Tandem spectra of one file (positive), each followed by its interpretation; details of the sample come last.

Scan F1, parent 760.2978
91.0546(24), 103.0396(14), 107.0500(23), 119.0504(51), 147.0442(1000) "C9H7O2+", 148.0476(82), 167.0723(71), 184.0734(236) "C9H12O4+•", 185.0793(26), 201.0950(15), 229.0896(57), 231.0841(15), 231.1050(59), 263.1091(25), 291.1039(24), 308.1058(15), 319.0999(20), 323.1315(17), 336.1049(22), 351.1288(70) "C14H23O10+", 352.1338(18), 353.1069(17), 368.1274(80) "C24H18NO3+", 369.1355(17), 383.1493(912) "C22H23O6+", 384.1530(204), 517.1979(19), 547.2010(15)
ID: C41H46NO13+; most likely C41H42O13 as [M+NH4]+. No structure assigned. (p = 0.73). Retention 277 s.

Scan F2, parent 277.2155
79.0545(245) "C6H7+", 81.0700(279) "C6H9+", 83.0864(115) "C6H11+", 91.0551(175) "C7H7+", 93.0700(434) "C7H9+", 95.0491(187) "C6H7O+", 95.0857(230) "C7H11+", 105.0699(225) "C8H9+", 107.0855(315) "C8H11+", 109.1011(201) "C8H13+", 117.0711(105), 119.0869(112), 121.1013(231) "C9H13+", 133.1029(140), 135.1168(195) "C10H15+", 137.0977(103), 147.1189(140), 149.0235(436), 149.1348(131), 151.1138(144), 161.1347(147), 166.0865(312), 219.0605(149), 233.1360(123), 235.1713(87), 245.1578(103), 259.2083(77), 277.2157(1000) "C18H29O2+ precursor"
ID: The ion is C18H29O2+. (p = 1.00). Retention 335 s.

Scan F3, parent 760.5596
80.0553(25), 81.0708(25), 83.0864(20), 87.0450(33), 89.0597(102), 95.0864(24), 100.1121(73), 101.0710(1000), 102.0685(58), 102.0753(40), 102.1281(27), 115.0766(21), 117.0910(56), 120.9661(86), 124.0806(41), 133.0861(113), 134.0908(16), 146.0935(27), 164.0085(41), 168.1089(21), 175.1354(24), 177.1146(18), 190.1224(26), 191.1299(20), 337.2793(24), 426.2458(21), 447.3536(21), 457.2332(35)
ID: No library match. No formula scored well. By mass alone: 133.0861 C6H13O3+, 101.0710 C4H9N2O+, 100.1121 C6H14N+, 89.0597 C4H9O2+. Retention 357 s.

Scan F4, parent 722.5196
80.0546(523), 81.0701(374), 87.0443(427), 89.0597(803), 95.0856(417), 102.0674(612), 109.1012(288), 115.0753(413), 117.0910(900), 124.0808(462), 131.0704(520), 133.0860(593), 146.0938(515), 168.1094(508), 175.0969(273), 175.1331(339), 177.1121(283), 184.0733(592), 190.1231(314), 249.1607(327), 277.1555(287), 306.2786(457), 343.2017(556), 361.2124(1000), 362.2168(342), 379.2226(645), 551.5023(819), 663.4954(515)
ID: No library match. No formula scored well. By mass alone: 133.0860 C6H13O3+, 131.0704 C6H11O3+, 109.1012 C8H13+, 95.0856 C7H11+, 89.0597 C4H9O2+, 87.0443 C4H7O2+, 81.0701 C6H9+. Possible markers: 133.0860 (polyethylene glycol unit), 89.0597 (polyethylene glycol unit). Retention 357 s.

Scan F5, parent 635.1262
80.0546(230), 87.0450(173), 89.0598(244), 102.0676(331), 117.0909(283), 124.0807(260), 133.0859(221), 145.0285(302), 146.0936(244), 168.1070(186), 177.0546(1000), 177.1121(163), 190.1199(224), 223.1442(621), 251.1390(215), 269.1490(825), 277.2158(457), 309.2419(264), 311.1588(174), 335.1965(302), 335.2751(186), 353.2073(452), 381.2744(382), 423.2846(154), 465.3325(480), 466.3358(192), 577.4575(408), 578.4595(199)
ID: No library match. No formula scored well. By mass alone: 89.0598 C4H9O2+, 87.0450 C4H7O2+. Possible markers: 89.0598 (polyethylene glycol unit). Retention 358 s.

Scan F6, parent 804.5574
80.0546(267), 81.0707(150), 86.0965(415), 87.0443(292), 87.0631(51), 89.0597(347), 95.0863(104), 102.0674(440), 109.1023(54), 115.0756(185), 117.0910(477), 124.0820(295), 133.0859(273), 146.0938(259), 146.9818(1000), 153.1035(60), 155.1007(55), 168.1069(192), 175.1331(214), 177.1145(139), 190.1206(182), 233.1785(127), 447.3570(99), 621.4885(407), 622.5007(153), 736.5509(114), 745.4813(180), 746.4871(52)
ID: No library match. No formula scored well. Precursor loses C3H9N to 745.4813. By mass alone: 115.0756 C6H11O2+, 95.0863 C7H11+, 89.0597 C4H9O2+, 87.0443 C4H7O2+, 86.0965 C5H12N+, 81.0707 C6H9+. Possible markers: 89.0597 (polyethylene glycol unit), 86.0965 (leucine or isoleucine immonium). Retention 390 s.

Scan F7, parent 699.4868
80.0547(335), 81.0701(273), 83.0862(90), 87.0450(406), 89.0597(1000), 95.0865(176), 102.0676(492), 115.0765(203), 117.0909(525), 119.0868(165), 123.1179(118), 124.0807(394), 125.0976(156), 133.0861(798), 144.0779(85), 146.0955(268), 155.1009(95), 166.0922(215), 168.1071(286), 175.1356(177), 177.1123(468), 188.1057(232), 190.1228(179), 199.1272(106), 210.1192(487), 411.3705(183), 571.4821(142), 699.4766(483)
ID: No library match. No formula scored well. By mass alone: 133.0861 C6H13O3+, 89.0597 C4H9O2+, 83.0862 C6H11+, 81.0701 C6H9+. Possible markers: 133.0861 (polyethylene glycol unit), 89.0597 (polyethylene glycol unit). Retention 391 s.

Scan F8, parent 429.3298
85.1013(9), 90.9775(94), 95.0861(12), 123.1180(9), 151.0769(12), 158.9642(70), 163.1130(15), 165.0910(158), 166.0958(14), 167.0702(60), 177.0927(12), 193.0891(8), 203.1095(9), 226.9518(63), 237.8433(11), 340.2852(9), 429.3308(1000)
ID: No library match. No formula scored well. By mass alone: 95.0861 C7H11+, 85.1013 C6H13+. Retention 401 s.

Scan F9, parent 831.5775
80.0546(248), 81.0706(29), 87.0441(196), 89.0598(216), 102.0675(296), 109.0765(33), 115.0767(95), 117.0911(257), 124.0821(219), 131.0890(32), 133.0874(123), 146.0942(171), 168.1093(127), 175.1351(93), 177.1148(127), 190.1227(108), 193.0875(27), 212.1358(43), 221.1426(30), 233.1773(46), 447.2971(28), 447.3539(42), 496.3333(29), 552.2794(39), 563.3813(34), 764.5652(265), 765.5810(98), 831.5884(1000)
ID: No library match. No formula scored well. By mass alone: 117.0911 C6H13O2+, 109.0765 C6H9N2+, 89.0598 C4H9O2+, 87.0441 C4H7O2+, 81.0706 C6H9+. Possible markers: 89.0598 (polyethylene glycol unit). Retention 403 s.

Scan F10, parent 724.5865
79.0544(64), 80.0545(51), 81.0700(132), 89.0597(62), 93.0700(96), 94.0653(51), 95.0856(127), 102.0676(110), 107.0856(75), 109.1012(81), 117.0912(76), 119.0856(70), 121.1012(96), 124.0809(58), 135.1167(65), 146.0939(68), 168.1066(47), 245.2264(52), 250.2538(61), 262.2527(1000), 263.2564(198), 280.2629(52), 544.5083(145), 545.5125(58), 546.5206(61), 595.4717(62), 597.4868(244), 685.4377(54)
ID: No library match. No formula scored well. By mass alone: 135.1167 C10H15+, 121.1012 C9H13+, 119.0856 C9H11+, 117.0912 C6H13O2+, 109.1012 C8H13+, 107.0856 C8H11+, 95.0856 C7H11+, 94.0653 C6H8N+, 93.0700 C7H9+, 89.0597 C4H9O2+, 81.0700 C6H9+, 79.0544 C6H7+. Retention 407 s.

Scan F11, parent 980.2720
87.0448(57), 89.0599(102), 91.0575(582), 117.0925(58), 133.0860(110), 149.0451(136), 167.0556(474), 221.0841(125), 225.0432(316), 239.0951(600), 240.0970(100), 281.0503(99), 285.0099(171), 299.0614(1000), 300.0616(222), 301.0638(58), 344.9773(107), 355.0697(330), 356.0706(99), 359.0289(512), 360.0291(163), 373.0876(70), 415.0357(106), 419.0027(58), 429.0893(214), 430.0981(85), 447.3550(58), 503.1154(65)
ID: Reads as siloxane background ion. (p = 0.95). Retention 410 s.

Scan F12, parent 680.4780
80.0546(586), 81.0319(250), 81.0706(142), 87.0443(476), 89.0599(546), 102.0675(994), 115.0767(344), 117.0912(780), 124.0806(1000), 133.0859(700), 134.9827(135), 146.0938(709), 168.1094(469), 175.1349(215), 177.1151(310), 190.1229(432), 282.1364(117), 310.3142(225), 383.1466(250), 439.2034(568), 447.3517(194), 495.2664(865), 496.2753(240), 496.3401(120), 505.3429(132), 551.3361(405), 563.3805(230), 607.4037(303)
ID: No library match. No formula scored well. By mass alone: 117.0912 C6H13O2+, 89.0599 C4H9O2+, 87.0443 C4H7O2+, 81.0706 C6H9+. Possible markers: 89.0599 (polyethylene glycol unit). Retention 412 s.

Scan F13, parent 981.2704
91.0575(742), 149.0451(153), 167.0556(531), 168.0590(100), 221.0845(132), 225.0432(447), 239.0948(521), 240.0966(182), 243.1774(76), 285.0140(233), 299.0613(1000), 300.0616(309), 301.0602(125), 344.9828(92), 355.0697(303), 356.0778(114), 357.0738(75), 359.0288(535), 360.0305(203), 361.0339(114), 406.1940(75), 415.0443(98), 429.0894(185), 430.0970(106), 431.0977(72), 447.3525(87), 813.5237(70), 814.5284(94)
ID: Reads as siloxane background ion. (p = 0.95). Retention 418 s.

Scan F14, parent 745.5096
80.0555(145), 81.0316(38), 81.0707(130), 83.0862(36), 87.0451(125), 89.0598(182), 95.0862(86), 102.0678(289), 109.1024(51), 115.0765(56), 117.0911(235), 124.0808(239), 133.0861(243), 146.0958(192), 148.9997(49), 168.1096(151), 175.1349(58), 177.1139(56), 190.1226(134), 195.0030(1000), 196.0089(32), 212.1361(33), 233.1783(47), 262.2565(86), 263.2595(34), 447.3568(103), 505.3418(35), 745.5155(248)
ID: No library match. No formula scored well. By mass alone: 146.0958 C10H12N+, 133.0861 C6H13O3+, 117.0911 C6H13O2+, 95.0862 C7H11+, 89.0598 C4H9O2+, 81.0707 C6H9+. Possible markers: 133.0861 (polyethylene glycol unit), 89.0598 (polyethylene glycol unit). Retention 418 s.

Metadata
Species: Zea mays with Bacillus subtilis
Instrument: Q-Exactive
Preparation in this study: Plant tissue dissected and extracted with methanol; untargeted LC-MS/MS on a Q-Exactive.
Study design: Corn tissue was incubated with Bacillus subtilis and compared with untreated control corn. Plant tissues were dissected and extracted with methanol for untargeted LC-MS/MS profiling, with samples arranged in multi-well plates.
Material: corn plant tissue
Treatment: Bacillus subtilis inoculation
Extract: methanol
Title: Corn-Bacillus Interaction V
Keywords: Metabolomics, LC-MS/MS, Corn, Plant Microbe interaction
